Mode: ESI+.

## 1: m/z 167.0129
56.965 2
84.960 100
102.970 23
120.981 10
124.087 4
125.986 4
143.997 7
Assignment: Likely inorganic or metal-containing ion. tR 3.6 min.

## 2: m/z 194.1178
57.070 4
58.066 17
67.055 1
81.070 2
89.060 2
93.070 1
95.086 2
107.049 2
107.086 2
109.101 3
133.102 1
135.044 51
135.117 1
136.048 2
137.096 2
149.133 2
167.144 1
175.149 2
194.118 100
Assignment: Likely formula C11H16NO2 ([M]+, ion C11H16NO2+). tR 3.8 min.
Structure candidates for C11H16NO2 [M]+, most likely first: (4-carboxyphenyl)methyl-trimethylazanium, C[N+](C)(C)Cc1ccc(C(=O)O)cc1 (0.46); other (0.54)

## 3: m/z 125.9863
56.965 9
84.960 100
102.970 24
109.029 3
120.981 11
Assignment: Reads as calcium adduct ion (CaC3H4NO2+). tR 3.2 min.

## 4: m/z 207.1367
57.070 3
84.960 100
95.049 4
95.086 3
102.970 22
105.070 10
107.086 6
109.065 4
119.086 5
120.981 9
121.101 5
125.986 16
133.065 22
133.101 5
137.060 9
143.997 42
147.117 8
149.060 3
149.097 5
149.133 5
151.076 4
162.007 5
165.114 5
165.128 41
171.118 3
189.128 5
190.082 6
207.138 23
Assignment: Likely formula C13H18O2 ([M+H]+, ion C13H19O2+). Some main peaks are unassigned, so the spectrum may be mixed. tR 3.2 min.

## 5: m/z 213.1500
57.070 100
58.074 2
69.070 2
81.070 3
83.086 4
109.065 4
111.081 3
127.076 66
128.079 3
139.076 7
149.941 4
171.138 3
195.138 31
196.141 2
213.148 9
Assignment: Likely formula C12H20O3 ([M+H]+, ion C12H21O3+). tR 3.5 min.

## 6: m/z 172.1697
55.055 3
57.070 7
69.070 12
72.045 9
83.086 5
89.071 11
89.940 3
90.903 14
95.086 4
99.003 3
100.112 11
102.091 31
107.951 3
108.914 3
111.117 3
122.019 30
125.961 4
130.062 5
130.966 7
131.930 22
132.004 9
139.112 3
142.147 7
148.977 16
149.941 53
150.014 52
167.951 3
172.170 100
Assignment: Likely formula C10H21NO ([M+H]+, ion C10H22NO+). Some main peaks are unassigned, so the spectrum may be mixed. tR 3.2 min.

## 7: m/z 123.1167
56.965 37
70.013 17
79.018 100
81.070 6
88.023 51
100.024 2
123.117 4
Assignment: Tentative composition C9H15+. Some main peaks are unassigned, so the spectrum may be mixed. tR 3.0 min.

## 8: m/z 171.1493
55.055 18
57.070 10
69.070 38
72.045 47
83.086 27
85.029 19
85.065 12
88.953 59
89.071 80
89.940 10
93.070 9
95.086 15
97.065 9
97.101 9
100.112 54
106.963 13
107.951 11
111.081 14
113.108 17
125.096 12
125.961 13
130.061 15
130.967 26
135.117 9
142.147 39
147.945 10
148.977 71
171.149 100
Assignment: Likely formula C9H18N2O ([M+H]+, ion C9H19N2O+). tR 3.1 min.
Structure candidates for C9H18N2O [M+H]+, most likely first: 3-Cyclohexyl-1,1-dimethylurea, CN(C)C(=O)NC1CCCCC1 (0.32); 1-Cyclohexyl-3-ethylurea, CCNC(=O)NC1CCCCC1 (0.04); other (0.64)

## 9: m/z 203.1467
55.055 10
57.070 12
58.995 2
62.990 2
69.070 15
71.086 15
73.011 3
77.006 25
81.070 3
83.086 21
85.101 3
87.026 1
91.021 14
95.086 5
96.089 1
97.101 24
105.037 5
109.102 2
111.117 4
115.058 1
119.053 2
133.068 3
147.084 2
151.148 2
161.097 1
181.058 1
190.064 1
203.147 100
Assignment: Likely formula C11H22OS ([M+H]+, ion C11H23OS+). tR 3.1 min.

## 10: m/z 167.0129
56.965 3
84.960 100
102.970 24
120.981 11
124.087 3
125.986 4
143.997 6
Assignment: Likely inorganic or metal-containing ion. tR 3.4 min.

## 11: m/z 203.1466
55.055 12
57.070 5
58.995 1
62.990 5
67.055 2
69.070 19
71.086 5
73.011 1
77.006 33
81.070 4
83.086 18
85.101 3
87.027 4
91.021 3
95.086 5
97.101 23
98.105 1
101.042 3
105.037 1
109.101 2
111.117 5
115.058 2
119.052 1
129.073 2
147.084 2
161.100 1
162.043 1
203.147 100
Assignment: Likely formula C11H22OS ([M+H]+, ion C11H23OS+). tR 3.5 min.

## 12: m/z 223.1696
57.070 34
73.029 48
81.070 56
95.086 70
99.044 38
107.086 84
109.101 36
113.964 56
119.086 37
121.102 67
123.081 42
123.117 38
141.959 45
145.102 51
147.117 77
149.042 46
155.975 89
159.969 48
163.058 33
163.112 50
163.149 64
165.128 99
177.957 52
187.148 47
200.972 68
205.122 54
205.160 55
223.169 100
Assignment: Likely formula C14H22O2 ([M+H]+, ion C14H23O2+). tR 3.4 min.

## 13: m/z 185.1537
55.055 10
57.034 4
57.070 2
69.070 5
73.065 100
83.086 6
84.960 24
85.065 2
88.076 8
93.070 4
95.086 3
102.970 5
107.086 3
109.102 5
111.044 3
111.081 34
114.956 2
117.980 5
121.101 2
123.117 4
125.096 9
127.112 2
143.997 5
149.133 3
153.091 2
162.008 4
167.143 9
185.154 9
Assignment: Likely formula C11H20O2 ([M+H]+, ion C11H21O2+). tR 3.2 min.
Structure candidates for C11H20O2 [M+H]+, most likely first: 7-hydroxy-6-methyldec-1-en-5-one, C=CCCC(=O)C(C)C(O)CCC (0.06); 4-methyl-2-(4-methylpent-3-enyl)-1,3-dioxane, CC(C)=CCCC1OCCC(C)O1 (0.05); other (0.89)

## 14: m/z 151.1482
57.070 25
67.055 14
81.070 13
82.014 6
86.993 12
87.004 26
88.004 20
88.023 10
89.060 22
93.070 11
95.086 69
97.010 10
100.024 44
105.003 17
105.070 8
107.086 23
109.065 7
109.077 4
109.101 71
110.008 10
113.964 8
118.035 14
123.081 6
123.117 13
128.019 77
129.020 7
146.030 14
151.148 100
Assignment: Ion formula C11H19+; adduct and structure open. tR 3.7 min.

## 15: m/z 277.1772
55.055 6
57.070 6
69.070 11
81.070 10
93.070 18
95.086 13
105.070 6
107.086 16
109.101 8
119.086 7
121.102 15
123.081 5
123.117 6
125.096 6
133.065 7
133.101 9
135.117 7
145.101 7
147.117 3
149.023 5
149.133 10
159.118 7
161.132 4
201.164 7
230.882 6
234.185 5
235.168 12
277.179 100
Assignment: Likely formula C15H26O3 ([M+Na]+, ion C15H26NaO3+). This ion alone may not settle the call. tR 3.7 min.

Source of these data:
Source given for the study: environmental samples
MS platform: Q Exactive
Study design: Untargeted LC-MS/MS metabolomics of environmental samples from the Earth Microbiome Project 500 (EMP500) sample set. The runs are samples spread over plates, plus blanks, washes and standard mixes.
Preparation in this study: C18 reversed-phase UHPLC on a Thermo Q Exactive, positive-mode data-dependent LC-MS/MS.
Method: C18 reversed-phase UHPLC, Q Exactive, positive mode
Project: EMP 500 Metabolomics
